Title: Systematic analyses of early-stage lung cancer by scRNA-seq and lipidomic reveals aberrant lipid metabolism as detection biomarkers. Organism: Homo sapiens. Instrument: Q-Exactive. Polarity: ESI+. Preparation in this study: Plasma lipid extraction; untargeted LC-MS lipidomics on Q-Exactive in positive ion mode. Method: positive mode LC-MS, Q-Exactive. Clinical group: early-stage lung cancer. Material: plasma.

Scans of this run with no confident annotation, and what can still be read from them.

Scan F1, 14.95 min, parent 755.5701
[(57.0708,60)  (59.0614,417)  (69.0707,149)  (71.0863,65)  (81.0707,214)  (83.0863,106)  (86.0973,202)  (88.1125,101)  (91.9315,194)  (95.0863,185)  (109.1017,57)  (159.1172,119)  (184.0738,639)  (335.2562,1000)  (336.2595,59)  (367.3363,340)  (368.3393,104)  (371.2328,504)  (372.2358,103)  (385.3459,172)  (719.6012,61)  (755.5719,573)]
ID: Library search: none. No formula scored well. By mass alone: 109.1017 C8H13+, 95.0863 C7H11+, 88.1125 C5H14N+, 86.0973 C5H12N+, 83.0863 C6H11+, 81.0707 C6H9+, 71.0863 C5H11+, 69.0707 C5H9+, 59.0614 C2H7N2+, 57.0708 C4H9+.

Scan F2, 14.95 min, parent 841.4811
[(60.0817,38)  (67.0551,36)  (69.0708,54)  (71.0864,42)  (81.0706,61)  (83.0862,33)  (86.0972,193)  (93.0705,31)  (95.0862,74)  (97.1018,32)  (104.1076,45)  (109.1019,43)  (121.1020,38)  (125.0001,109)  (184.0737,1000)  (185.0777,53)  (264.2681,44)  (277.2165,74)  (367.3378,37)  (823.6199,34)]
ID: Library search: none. No formula scored well. By mass alone: 95.0862 C7H11+, 86.0972 C5H12N+, 81.0706 C6H9+, 69.0708 C5H9+.

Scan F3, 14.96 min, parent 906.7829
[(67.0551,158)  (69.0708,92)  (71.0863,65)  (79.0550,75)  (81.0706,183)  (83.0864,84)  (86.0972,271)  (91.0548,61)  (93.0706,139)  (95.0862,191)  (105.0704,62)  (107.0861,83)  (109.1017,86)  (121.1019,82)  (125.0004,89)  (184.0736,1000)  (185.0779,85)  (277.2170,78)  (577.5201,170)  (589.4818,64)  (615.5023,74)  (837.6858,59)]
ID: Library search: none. No formula scored well. By mass alone: 121.1019 C9H13+, 109.1017 C8H13+, 107.0861 C8H11+, 105.0704 C8H9+, 95.0862 C7H11+, 93.0706 C7H9+, 91.0548 C7H7+, 86.0972 C5H12N+, 83.0864 C6H11+, 81.0706 C6H9+, 79.0550 C6H7+, 71.0863 C5H11+, 69.0708 C5H9+, 67.0551 C5H7+.
